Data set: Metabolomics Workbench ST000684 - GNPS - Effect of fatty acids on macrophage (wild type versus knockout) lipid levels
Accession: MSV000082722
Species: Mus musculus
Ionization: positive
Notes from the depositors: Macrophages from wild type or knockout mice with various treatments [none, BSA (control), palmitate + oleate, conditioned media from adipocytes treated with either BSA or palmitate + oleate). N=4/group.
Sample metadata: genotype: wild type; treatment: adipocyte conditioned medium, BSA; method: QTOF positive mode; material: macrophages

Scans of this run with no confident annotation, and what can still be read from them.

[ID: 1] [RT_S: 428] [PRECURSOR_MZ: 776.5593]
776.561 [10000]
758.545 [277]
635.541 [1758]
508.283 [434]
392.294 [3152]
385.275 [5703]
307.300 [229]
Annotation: A weak lead: PE O-40:7, C45H78NO7P, [M+H]+.
Annotated peaks: 776.561 = C45H79NO7P+ precursor; 758.545 = C45H77NO6P+ (loss of H2O); 635.541 = C43H71O3+ (loss of C2H8NO4P); 508.283 = C27H43NO6P+; 385.275 = C25H37O3+; 307.300 = C21H39O+

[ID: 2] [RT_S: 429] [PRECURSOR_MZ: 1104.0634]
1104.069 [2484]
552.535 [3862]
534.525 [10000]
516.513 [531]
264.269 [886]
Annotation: Ion formula probably C70H139N2O6+. Much of the strong signal is not assigned to this ion.

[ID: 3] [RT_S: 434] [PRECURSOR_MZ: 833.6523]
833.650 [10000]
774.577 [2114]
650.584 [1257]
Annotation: Lipid SM 42:3;O2 (C47H91N2O6P, [M+Na]+); chains and positions are not fixed.
Annotated peaks: 833.650 = C47H91N2NaO6P+ precursor; 774.577 = C44H82NNaO6P+ (loss of C3H9N)

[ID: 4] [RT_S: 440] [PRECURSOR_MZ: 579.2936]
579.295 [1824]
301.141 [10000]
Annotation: The ion is C32H44NaO8+. This scan alone may not settle the call.
Annotated peaks: 579.295 = C32H44NaO8+ precursor; 301.141 = C16H22NaO4+

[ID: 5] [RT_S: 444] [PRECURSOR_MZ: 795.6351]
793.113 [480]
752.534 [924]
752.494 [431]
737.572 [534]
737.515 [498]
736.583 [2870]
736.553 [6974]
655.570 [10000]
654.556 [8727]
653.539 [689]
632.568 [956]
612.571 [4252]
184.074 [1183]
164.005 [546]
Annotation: Likely the lipid SM 39:1;O2 (C44H89N2O6P, [M+Na]+).

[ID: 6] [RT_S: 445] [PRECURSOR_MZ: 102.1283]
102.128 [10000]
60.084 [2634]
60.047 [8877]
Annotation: Ion formula probably C6H16N+. Much of the strong signal is not assigned to this ion.

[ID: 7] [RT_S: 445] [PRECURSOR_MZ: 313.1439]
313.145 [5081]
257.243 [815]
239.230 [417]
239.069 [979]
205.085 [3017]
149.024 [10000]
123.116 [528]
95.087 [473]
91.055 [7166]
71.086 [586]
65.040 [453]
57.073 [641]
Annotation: [M+H]+ of C19H20O4; probably Benzyl butyl phthalate, CCCCOC(=O)c1ccccc1C(=O)OCc1ccccc1 or a near isomer. Likely class: Benzene and substituted derivatives.
Possible structures for C19H20O4 [M+H]+ (probability): Benzyl butyl phthalate, CCCCOC(=O)c1ccccc1C(=O)OCc1ccccc1: 44%; not listed: 56%
Annotated peaks: 313.145 = C19H21O4+ precursor; 239.069 = C15H11O3+ (loss of C4H10O); 205.085 = C12H13O3+ (loss of C7H8O); 149.024 = C8H5O3+ (loss of C11H16O); 123.116 = C9H15+ (loss of C10H6O4); 91.055 = C7H7+; 71.086 = C5H11+

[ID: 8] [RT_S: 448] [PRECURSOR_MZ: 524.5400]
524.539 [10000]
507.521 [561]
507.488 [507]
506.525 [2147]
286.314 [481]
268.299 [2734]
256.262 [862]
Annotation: Ion formula probably C34H70NO2+. The call may need more than this one scan.

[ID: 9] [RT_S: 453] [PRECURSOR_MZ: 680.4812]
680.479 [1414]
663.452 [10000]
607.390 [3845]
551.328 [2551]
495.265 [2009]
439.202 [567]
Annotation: [M+NH4]+ of C42H63O4P; best candidate, uncertain: Tris(2,4-di-tert-butylphenyl)phosphate, CC(C)(C)c1ccc(OP(=O)(Oc2ccc(C(C)(C)C)cc2C(C)(C)C)Oc2ccc(C(C)(C)C)cc2C(C)(C)C)c(C(C)(C)C)c1. Likely class: Organic phosphoric acids and derivatives.
Possible structures for C42H63O4P [M+NH4]+ (probability): Tris(2,4-di-tert-butylphenyl)phosphate, CC(C)(C)c1ccc(OP(=O)(Oc2ccc(C(C)(C)C)cc2C(C)(C)C)Oc2ccc(C(C)(C)C)cc2C(C)(C)C)c(C(C)(C)C)c1: 50%; tris(3,5-ditert-butylphenyl) phosphate, CC(C)(C)c1cc(OP(=O)(Oc2cc(C(C)(C)C)cc(C(C)(C)C)c2)Oc2cc(C(C)(C)C)cc(C(C)(C)C)c2)cc(C(C)(C)C)c1: 4%; not listed: 46%
Annotated peaks: 680.479 = C42H67NO4P+ precursor; 663.452 = C42H64O4P+ (loss of NH3); 607.390 = C38H56O4P+ (loss of C4H11N); 551.328 = C34H48O4P+ (loss of C8H19N); 495.265 = C30H40O4P+ (loss of C12H27N); 439.202 = C26H32O4P+

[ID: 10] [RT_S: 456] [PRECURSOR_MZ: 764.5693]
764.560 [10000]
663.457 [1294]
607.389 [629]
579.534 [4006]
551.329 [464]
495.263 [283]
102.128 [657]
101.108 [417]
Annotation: Fragments with one fitting formula: 102.128 C6H16N+, 101.108 C5H13N2+. No confident formula. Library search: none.

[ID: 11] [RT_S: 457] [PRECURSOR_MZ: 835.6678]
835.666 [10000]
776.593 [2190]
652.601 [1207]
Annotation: Likely the lipid SM 42:2;O2 (C47H93N2O6P, [M+Na]+).
Annotated peaks: 835.666 = C47H93N2NaO6P+ precursor; 776.593 = C44H84NNaO6P+ (loss of C3H9N)

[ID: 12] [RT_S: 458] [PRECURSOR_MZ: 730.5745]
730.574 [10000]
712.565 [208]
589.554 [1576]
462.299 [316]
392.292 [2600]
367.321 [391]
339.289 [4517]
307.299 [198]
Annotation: A weak lead: PE O-36:2, C41H80NO7P, [M+H]+.
Annotated peaks: 730.574 = C41H81NO7P+ precursor; 712.565 = C41H79NO6P+ (loss of H2O); 589.554 = C39H73O3+ (loss of C2H8NO4P); 462.299 = C23H45NO6P+; 392.292 = C20H43NO4P+; 367.321 = C23H43O3+; 339.289 = C21H39O3+; 307.299 = C21H39O+

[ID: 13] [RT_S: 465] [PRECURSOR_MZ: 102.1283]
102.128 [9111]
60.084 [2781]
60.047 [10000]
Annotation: Ion formula probably C6H16N+. Much of the strong signal is not assigned to this ion.

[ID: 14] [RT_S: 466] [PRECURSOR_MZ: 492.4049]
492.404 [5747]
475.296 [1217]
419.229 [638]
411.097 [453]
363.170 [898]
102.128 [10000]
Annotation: Fragments with one fitting formula: 102.128 C6H16N+. Candidate ion formulas, none certain: C30H54NO4+ (32% of fragment height). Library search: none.

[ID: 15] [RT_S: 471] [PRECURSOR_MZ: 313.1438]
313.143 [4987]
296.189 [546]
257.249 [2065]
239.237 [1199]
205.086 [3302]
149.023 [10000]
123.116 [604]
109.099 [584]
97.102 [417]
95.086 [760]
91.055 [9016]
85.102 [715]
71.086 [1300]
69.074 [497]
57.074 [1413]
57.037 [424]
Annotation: [M+H]+ of C19H20O4; probably Benzyl butyl phthalate, CCCCOC(=O)c1ccccc1C(=O)OCc1ccccc1 or a near isomer.
Possible structures for C19H20O4 [M+H]+ (probability): Benzyl butyl phthalate, CCCCOC(=O)c1ccccc1C(=O)OCc1ccccc1: 43%; not listed: 57%
Annotated peaks: 313.143 = C19H21O4+ precursor; 205.086 = C12H13O3+ (loss of C7H8O); 149.023 = C8H5O3+ (loss of C11H16O); 123.116 = C9H15+ (loss of C10H6O4); 97.102 = C7H13+; 95.086 = C7H11+; 91.055 = C7H7+; 85.102 = C6H13+; 71.086 = C5H11+

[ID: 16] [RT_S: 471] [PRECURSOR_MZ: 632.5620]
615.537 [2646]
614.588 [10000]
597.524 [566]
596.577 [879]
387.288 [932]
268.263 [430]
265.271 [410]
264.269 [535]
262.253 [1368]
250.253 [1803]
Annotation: Ion formula probably C40H74NO4+.

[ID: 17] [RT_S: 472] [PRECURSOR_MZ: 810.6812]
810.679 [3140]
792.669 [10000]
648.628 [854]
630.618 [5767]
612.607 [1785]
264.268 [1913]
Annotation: A weak lead: HexCer 42:2;O2, C48H91NO8, [M+H]+.
Annotated peaks: 810.679 = C48H92NO8+ precursor; 792.669 = C48H90NO7+ (loss of H2O); 648.628 = C42H82NO3+ (loss of C6H10O5); 630.618 = C42H80NO2+ (loss of C6H12O6); 612.607 = C42H78NO+ (loss of C6H14O7); 264.268 = C18H34N+

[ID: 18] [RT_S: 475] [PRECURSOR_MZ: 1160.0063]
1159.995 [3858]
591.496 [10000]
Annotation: Ion formula probably C70H136NaO10+. This ion alone may not settle the call.

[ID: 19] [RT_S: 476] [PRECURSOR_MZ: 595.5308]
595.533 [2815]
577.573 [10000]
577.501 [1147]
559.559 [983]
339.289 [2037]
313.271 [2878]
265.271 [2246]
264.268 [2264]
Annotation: Ion formula probably C37H71O5+. Much of the strong signal is not assigned to this ion.

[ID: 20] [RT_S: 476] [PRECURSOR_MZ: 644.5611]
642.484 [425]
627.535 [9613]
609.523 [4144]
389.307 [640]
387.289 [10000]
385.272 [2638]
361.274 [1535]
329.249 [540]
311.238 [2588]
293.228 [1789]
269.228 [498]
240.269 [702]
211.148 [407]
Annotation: Ion formula probably C41H74NO4+.
Annotated peaks: 627.535 = C41H71O4+ (loss of NH3); 609.523 = C41H69O3+ (loss of H2O + NH3); 387.289 = C25H39O3+; 361.274 = C23H37O3+; 329.249 = C22H33O2+; 311.238 = C22H31O+; 240.269 = C16H34N+; 211.148 = C16H19+

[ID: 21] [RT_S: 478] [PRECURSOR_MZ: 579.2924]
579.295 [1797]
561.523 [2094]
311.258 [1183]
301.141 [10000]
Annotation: Ion formula probably C32H44NaO8+.
Annotated peaks: 579.295 = C32H44NaO8+ precursor; 311.258 = C19H35O3+; 301.141 = C16H22NaO4+

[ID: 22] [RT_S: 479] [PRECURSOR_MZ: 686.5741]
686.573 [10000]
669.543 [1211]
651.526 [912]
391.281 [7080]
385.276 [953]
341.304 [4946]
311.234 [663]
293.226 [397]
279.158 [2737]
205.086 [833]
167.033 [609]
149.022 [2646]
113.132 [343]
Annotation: The ion is C43H76NO5+.
Annotated peaks: 686.573 = C43H76NO5+ precursor; 669.543 = C43H73O5+ (loss of NH3); 341.304 = C21H41O3+; 293.226 = C22H29+; 279.158 = C16H23O4+; 205.086 = C12H13O3+; 167.033 = C8H7O4+; 149.022 = C8H5O3+; 113.132 = C8H17+

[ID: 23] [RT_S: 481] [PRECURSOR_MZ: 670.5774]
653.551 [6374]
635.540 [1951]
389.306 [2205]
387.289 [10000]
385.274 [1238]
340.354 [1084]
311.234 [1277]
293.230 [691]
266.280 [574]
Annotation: Likely formula C43H72O4 ([M+NH4]+, ion C43H76NO4+). Likely class: Glycerolipids.
Annotated peaks: 653.551 = C43H73O4+ (loss of NH3); 635.540 = C43H71O3+ (loss of H2O + NH3); 389.306 = C25H41O3+; 387.289 = C25H39O3+; 385.274 = C25H37O3+

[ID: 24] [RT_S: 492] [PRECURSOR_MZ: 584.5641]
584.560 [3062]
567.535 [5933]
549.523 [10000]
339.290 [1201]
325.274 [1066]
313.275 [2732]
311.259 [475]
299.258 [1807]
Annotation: Losses from the precursor: NH3 to 567.535. Candidate ion formulas, none certain: C36H74NO4+ (79% of fragment height). Top candidate: [M+NH4]+ of C36H70O4. Assuming C36H74NO4+: assigned ions: 567.535 C36H71O4+, 549.523 C36H69O3+, 313.275 C19H37O3+, 311.259 C19H35O3+, 299.258 C18H35O3+. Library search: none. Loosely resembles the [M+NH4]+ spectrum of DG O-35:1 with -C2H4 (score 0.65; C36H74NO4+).

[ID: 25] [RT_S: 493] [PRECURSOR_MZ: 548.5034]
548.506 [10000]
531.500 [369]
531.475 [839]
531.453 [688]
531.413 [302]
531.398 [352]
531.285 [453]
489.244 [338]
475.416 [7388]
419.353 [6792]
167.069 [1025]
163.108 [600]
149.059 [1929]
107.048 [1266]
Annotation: [M+NH4]+ of C35H62O3; probably Irganox 1076, CCCCCCCCCCCCCCCCCCOC(=O)CCc1cc(C(C)(C)C)c(O)c(C(C)(C)C)c1 or a near isomer.
Possible structures for C35H62O3 [M+NH4]+ (probability): Irganox 1076, CCCCCCCCCCCCCCCCCCOC(=O)CCc1cc(C(C)(C)C)c(O)c(C(C)(C)C)c1: 76%; octadecyl 3-(2,3-ditert-butyl-4-hydroxyphenyl)propanoate, CCCCCCCCCCCCCCCCCCOC(=O)CCc1ccc(O)c(C(C)(C)C)c1C(C)(C)C: 3%; not listed: 21%
Annotated peaks: 548.506 = C35H66NO3+ precursor; 531.475 = C35H63O3+ (loss of NH3); 475.416 = C31H55O3+ (loss of C4H11N); 419.353 = C27H47O3+ (loss of C8H19N); 167.069 = C9H11O3+; 149.059 = C9H9O2+
